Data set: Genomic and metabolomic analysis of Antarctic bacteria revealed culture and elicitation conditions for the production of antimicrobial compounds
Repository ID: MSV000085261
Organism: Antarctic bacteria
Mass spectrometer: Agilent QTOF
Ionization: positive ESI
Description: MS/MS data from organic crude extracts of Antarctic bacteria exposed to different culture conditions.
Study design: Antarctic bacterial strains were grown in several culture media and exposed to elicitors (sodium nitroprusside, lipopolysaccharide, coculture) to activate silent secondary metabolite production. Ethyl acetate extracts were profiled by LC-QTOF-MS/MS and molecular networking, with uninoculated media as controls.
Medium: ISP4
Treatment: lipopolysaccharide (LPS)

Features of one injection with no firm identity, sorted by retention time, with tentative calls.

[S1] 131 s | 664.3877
72.080=38.8 [C4H10N+]
128.029=100.0
140.064=57.3
179.044=45.8
181.091=37.1 [C4H13N4O4+]
223.023=41.3
226.111=37.9
227.101=41.5
241.041=75.5
340.118=55.9
347.187=39.1
365.201=58.5
366.198=55.5
379.219=43.9
389.205=43.0
406.219=39.6
452.220=42.1 [C21H35NNaO8+]
453.237=50.6 [C21H33N4O7+]
Result: Ion formula probably C31H55N5NaO9+. This ion alone may not settle the call.

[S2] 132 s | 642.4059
56.049=33.2 [C3H6N+]
57.033=12.1 [C3H5O+]
57.070=17.0 [C4H9+]
58.065=7.4 [C3H8N+]
60.044=51.5 [C2H6NO+]
71.085=23.3 [C5H11+]
72.081=100.0 [C4H10N+]
74.059=39.4 [C3H8NO+]
81.069=6.8 [C6H9+]
85.101=10.2 [C6H13+]
86.096=29.7 [C5H12N+]
95.085=10.4 [C7H11+]
102.055=8.3 [C4H8NO2+]
125.070=6.6 [C6H9N2O+]
143.081=7.9 [C6H11N2O2+]
153.063=10.5
155.140=10.7
210.185=21.3 [C13H24NO+]
Result: Ion formula probably C31H56N5O9+.

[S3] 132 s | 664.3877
57.070=62.8 [C4H9+]
82.024=60.1
86.057=54.3
128.031=64.9 [C3H7NNaO3+]
147.051=75.1
165.056=49.8 [C9H9O3+]
185.053=60.1
211.067=79.2
278.168=70.7 [C11H24N3O5+]
281.099=65.4
310.134=88.2
347.191=52.9
348.193=79.9
365.199=76.4
366.209=60.6
390.229=100.0
406.216=57.6
407.223=51.7
Result: Ion formula probably C31H55N5NaO9+. This ion alone may not settle the call.

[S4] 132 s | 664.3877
57.067=33.1
67.055=44.3 [C5H7+]
72.080=31.6 [C4H10N+]
81.069=34.5
82.025=61.2 [C2H5NNaO+]
128.031=45.2 [C3H7NNaO3+]
227.096=100.0 [C5H15N4O6+]
241.036=33.0
278.159=49.7
296.166=49.0
303.160=50.2
308.132=39.1
319.197=80.3
340.174=36.1
365.200=72.7
366.202=67.0
434.215=31.8
452.250=34.4
Result: Ion formula probably C31H55N5NaO9+. This ion alone may not settle the call.

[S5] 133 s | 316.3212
57.069=98.7 [C4H9+]
58.070=16.8
62.058=17.4
68.046=9.0
69.068=6.7
70.064=100.0
71.068=6.2
88.072=11.1
146.103=7.8
Result: Composition C19H42NO2+; not identified further. A better scan would help confirm this.

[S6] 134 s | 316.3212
55.043=9.4
55.054=20.1 [C4H7+]
57.069=100.0 [C4H9+]
68.049=4.6 [C4H6N+]
70.065=13.8 [C4H8N+]
71.068=6.2
82.061=3.3
88.075=16.3 [C4H10NO+]
110.974=9.6
Result: [M+H]+ of C19H41NO2; a weak lead is 2-[2-hydroxyethyl(pentadecyl)amino]ethanol, CCCCCCCCCCCCCCCN(CCO)CCO or something close to it. Class: Organonitrogen compounds.
Structure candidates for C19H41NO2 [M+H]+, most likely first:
- 2-[2-hydroxyethyl(pentadecyl)amino]ethanol, CCCCCCCCCCCCCCCN(CCO)CCO, p=0.54
- something else, p=0.46

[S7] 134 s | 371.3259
55.054=23.3 [C4H7+]
57.069=100.0 [C4H9+]
58.031=4.8
58.062=5.1
67.053=5.2 [C5H7+]
68.055=4.3
69.068=12.5
71.084=3.3
84.042=5.8
88.075=3.8
110.101=7.2
130.070=4.6
143.064=5.0
339.177=11.3
Result: Composition C21H43N2O3+; not identified further. A better scan would help confirm this.

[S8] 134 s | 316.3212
55.040=12.3
57.070=100.0 [C4H9+]
58.062=11.7
58.073=21.2
62.060=12.4
68.051=6.3
70.064=52.0
71.068=14.8
79.053=16.6 [C6H7+]
88.077=5.8
93.067=16.0
102.092=11.8
103.048=8.0
203.091=8.7
225.035=9.1
Result: Ion formula probably C19H42NO2+.

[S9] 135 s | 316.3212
55.042=8.4
55.053=10.8 [C4H7+]
57.069=100.0 [C4H9+]
58.072=13.5
68.046=5.9
70.064=54.7 [C4H8N+]
71.069=5.1
71.085=3.8
117.065=7.6
Result: [M+H]+ of C19H41NO2; a weak lead is 2-[2-hydroxyethyl(pentadecyl)amino]ethanol, CCCCCCCCCCCCCCCN(CCO)CCO or something close to it. Class: Organonitrogen compounds.
Structure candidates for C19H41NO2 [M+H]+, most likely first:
- 2-[2-hydroxyethyl(pentadecyl)amino]ethanol, CCCCCCCCCCCCCCCN(CCO)CCO, p=0.56
- something else, p=0.44

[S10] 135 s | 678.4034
60.045=24.5 [C2H6NO+]
96.012=21.7
110.019=31.1
121.035=21.1
128.029=100.0
193.056=22.0
211.029=47.0
211.069=40.8
227.095=64.6
241.042=35.4
379.213=73.2
379.231=52.9
380.216=35.5
390.232=21.7
406.220=28.0
448.238=27.4
452.231=21.7
466.249=41.3
Result: C32H57N5NaO9+; most likely C32H57N5O9 as [M+Na]+. No structure assigned. This ion alone may not settle the call.

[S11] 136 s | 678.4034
95.084=41.6
128.031=74.3 [C3H7NNaO3+]
179.040=30.8
215.066=37.9
227.096=51.5 [C5H15N4O6+]
241.082=39.7
241.114=50.9
319.141=35.8
323.169=48.0
333.210=54.1
361.205=36.6
365.203=96.7
378.222=40.5
379.217=59.1
406.230=32.3
420.242=37.2
448.236=30.5
466.254=100.0
Result: C32H57N5NaO9+; most likely C32H57N5O9 as [M+Na]+. No structure assigned. This ion alone may not settle the call.

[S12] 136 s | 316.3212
55.054=15.9 [C4H7+]
56.047=7.8
57.069=100.0 [C4H9+]
58.073=11.8
62.060=13.1 [C2H8NO+]
68.050=6.9 [C4H6N+]
70.065=52.8 [C4H8N+]
71.065=3.9
88.076=19.1 [C4H10NO+]
106.087=3.5
114.050=3.1
117.068=4.3
155.975=4.5
220.214=8.5
Result: [M+H]+ of C19H41NO2; a weak lead is 2-[2-hydroxyethyl(pentadecyl)amino]ethanol, CCCCCCCCCCCCCCCN(CCO)CCO or something close to it. Class: Organonitrogen compounds.
Structure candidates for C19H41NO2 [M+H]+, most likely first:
- 2-[2-hydroxyethyl(pentadecyl)amino]ethanol, CCCCCCCCCCCCCCCN(CCO)CCO, p=0.54
- something else, p=0.46

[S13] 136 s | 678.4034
56.049=35.8 [C3H6N+]
128.031=100.0 [C3H7NNaO3+]
151.044=41.9
154.082=37.9 [C3H12N3O4+]
181.061=31.7
211.068=31.7
227.096=58.5 [C5H15N4O6+]
241.080=32.5
241.114=32.5
333.204=53.0
361.204=38.8
361.223=31.7
379.225=42.0
380.214=42.2
436.247=48.3
449.235=43.0
451.253=33.2
452.227=58.9
Result: C32H57N5NaO9+; most likely C32H57N5O9 as [M+Na]+. No structure assigned. This ion alone may not settle the call.

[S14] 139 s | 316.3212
55.040=13.4
55.052=21.4
56.049=7.0 [C3H6N+]
57.069=96.1 [C4H9+]
58.070=5.5
68.046=6.7
70.065=100.0 [C4H8N+]
74.060=3.2
84.076=9.4
88.076=4.4 [C4H10NO+]
135.062=3.8
156.908=5.5
264.200=3.3
Result: [M+H]+ of C19H41NO2; a weak lead is 2-[2-hydroxyethyl(pentadecyl)amino]ethanol, CCCCCCCCCCCCCCCN(CCO)CCO or something close to it. Class: Organonitrogen compounds.
Structure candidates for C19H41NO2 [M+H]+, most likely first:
- 2-[2-hydroxyethyl(pentadecyl)amino]ethanol, CCCCCCCCCCCCCCCN(CCO)CCO, p=0.56
- something else, p=0.44

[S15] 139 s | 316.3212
53.038=13.9 [C4H5+]
55.039=5.9
55.054=15.1 [C4H7+]
56.051=7.3 [C3H6N+]
57.070=84.8 [C4H9+]
58.065=5.6 [C3H8N+]
69.068=3.3
70.064=100.0 [C4H8N+]
71.068=3.7
74.060=17.3 [C3H8NO+]
Result: [M+H]+ of C19H41NO2; a weak lead is 2-[2-hydroxyethyl(pentadecyl)amino]ethanol, CCCCCCCCCCCCCCCN(CCO)CCO or something close to it. Class: Organonitrogen compounds.
Structure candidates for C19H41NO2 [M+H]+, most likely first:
- 2-[2-hydroxyethyl(pentadecyl)amino]ethanol, CCCCCCCCCCCCCCCN(CCO)CCO, p=0.54
- something else, p=0.46

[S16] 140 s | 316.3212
53.038=10.4 [C4H5+]
55.038=12.5
55.054=11.7 [C4H7+]
56.056=27.3
57.070=100.0 [C4H9+]
58.067=5.2
68.053=9.1
70.065=55.7 [C4H8N+]
72.061=8.9
88.075=12.1 [C4H10NO+]
178.074=10.6
Result: [M+H]+ of C19H41NO2; a weak lead is 2-[2-hydroxyethyl(pentadecyl)amino]ethanol, CCCCCCCCCCCCCCCN(CCO)CCO or something close to it. Class: Organonitrogen compounds.
Structure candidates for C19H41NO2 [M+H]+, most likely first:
- 2-[2-hydroxyethyl(pentadecyl)amino]ethanol, CCCCCCCCCCCCCCCN(CCO)CCO, p=0.53
- something else, p=0.47

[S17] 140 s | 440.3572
55.052=11.4
57.070=100.0 [C4H9+]
71.085=16.6 [C5H11+]
73.063=3.3
85.100=10.7 [C6H13+]
89.059=23.8 [C4H9O2+]
91.056=6.1
165.025=7.0
253.716=4.3
343.026=4.5
Result: C22H50NO7+; most likely C22H46O7 as [M+NH4]+. No structure assigned. Class: Organooxygen compounds.
Structure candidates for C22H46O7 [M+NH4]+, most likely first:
- CCCCCCCCCCOCCOCCOCCOCCOCCOCCO, p=0.50
- something else, p=0.50

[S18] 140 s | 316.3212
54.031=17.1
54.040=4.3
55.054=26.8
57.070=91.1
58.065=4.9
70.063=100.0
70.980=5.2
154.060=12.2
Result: Composition C19H42NO2+; not identified further. A better scan would help confirm this. Some main peaks are unassigned, so the spectrum may be mixed.

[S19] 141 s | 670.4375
56.049=13.9 [C3H6N+]
57.032=6.8
57.069=6.7 [C4H9+]
58.067=5.8
60.044=19.9 [C2H6NO+]
69.069=16.7 [C5H9+]
74.060=17.8 [C3H8NO+]
81.068=5.8 [C6H9+]
86.097=100.0 [C5H12N+]
87.098=7.9
95.085=23.2 [C7H11+]
97.075=5.0 [C5H9N2+]
129.063=5.6
147.076=7.0 [C5H11N2O3+]
153.066=10.2 [C7H9N2O2+]
173.125=6.0
224.201=19.9 [C14H26NO+]
252.197=7.7 [C15H26NO2+]
Result: Composition C33H60N5O9+; not identified further. A better scan would help confirm this.

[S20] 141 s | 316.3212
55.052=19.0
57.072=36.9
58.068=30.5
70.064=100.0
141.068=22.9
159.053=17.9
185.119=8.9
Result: Composition C19H42NO2+; not identified further. A better scan would help confirm this. Some main peaks are unassigned, so the spectrum may be mixed.

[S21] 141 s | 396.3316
55.054=39.3 [C4H7+]
57.069=100.0 [C4H9+]
58.072=35.9
59.049=3.5
60.042=3.6
81.069=4.3 [C6H9+]
83.083=3.2
87.040=5.1
105.068=4.1
329.870=7.0
Result: Ion formula probably C20H46NO6+.
Structure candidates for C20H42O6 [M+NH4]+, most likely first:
- CCCCCCOCCOCCOCCOCCOCCOCCCC, p=0.06
- 2-[2-[2-[2-(2-decoxyethoxy)ethoxy]ethoxy]ethoxy]ethanol, CCCCCCCCCCOCCOCCOCCOCCOCCO, p=0.05
- CCCCC(CC)COCCOCCOCCOCCOCCOCC (in silico), p=0.05
- CCCCCCCCOCCOCCOCCOCCOCCOCC, p=0.03
- something else, p=0.81

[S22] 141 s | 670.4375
56.049=22.0 [C3H6N+]
57.071=10.1 [C4H9+]
60.044=21.2 [C2H6NO+]
69.069=10.5 [C5H9+]
72.079=16.0 [C4H10N+]
74.059=31.5 [C3H8NO+]
81.068=8.2 [C6H9+]
85.100=9.6 [C6H13+]
86.096=100.0 [C5H12N+]
87.098=8.0
95.084=20.7 [C7H11+]
109.102=10.3 [C8H13+]
125.070=4.7 [C6H9N2O+]
143.079=10.3
153.063=9.6
224.199=12.0
238.209=4.7
252.195=7.8 [C15H26NO2+]
Result: Composition C33H60N5O9+; not identified further. A better scan would help confirm this.

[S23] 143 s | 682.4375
55.053=8.0 [C4H7+]
56.049=21.0 [C3H6N+]
60.043=28.4
69.068=16.5 [C5H9+]
72.079=10.6 [C4H10N+]
74.059=25.6 [C3H8NO+]
81.067=6.2
83.084=8.7 [C6H11+]
84.042=9.6
86.096=100.0 [C5H12N+]
97.064=9.4 [C6H9O+]
97.101=7.0 [C7H13+]
138.092=8.0 [C8H12NO+]
152.105=6.9
153.063=6.6
163.149=6.0 [C12H19+]
236.199=30.2 [C15H26NO+]
264.191=7.3 [C11H26N3O4+]
Result: Ion formula probably C34H60N5O9+.
Structure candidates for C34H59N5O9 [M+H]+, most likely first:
- CCCCCCC=CCCCC(=O)NC1C(=O)NC(CO)C(=O)NC(CO)C(=O)NC(C(C)CC)C(=O)NC(C(C)CC)C(=O)OC1C (in silico), p=0.09
- Stephensiolide H, CCCCCCCC=CCCCC(=O)NC1C(=O)NC(CO)C(=O)NC(CO)C(=O)NC(C(C)C)C(=O)NC(C(C)CC)C(=O)OC1C, p=0.03
- something else, p=0.88

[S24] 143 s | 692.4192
86.097=21.6 [C5H12N+]
128.031=25.4 [C3H7NNaO3+]
197.054=34.0
197.093=23.0
211.065=73.0 [C4H11N4O6+]
227.102=36.6
241.077=34.4
279.121=21.6
310.132=31.0
322.100=24.2
340.102=38.3
347.230=29.8
376.207=31.6
393.229=100.0
416.260=26.1
462.249=42.8
480.264=32.4
481.262=23.9
Result: C33H59N5NaO9+; most likely C33H59N5O9 as [M+Na]+. No structure assigned. A better scan would help confirm this.
Structure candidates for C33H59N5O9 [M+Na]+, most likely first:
- Stephensiolide I, CCCCCCCCCCCC(=O)NC1C(=O)NC(CO)C(=O)NC(CO)C(=O)NC(C(C)C)C(=O)NC(C(C)CC)C(=O)OC1C, p=0.11
- something else, p=0.89

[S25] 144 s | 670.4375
56.049=15.3 [C3H6N+]
57.069=46.9 [C4H9+]
60.044=39.6 [C2H6NO+]
69.069=8.1 [C5H9+]
71.084=11.2 [C5H11+]
72.081=100.0 [C4H10N+]
74.060=33.8 [C3H8NO+]
75.062=7.0
85.100=15.7 [C6H13+]
86.095=66.7 [C5H12N+]
95.084=17.0 [C7H11+]
125.071=20.6 [C6H9N2O+]
157.058=7.6
159.111=9.9 [C7H15N2O2+]
238.212=26.1
239.217=7.9
266.208=15.3
325.249=8.5
Result: [M+H]+ of C33H59N5O9; a weak lead is Stephensiolide I, CCCCCCCCCCCC(=O)NC1C(=O)NC(CO)C(=O)NC(CO)C(=O)NC(C(C)C)C(=O)NC(C(C)CC)C(=O)OC1C or something close to it. Class: Peptidomimetics.
Structure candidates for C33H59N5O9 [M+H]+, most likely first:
- Stephensiolide I, CCCCCCCCCCCC(=O)NC1C(=O)NC(CO)C(=O)NC(CO)C(=O)NC(C(C)C)C(=O)NC(C(C)CC)C(=O)OC1C, p=0.37
- something else, p=0.63
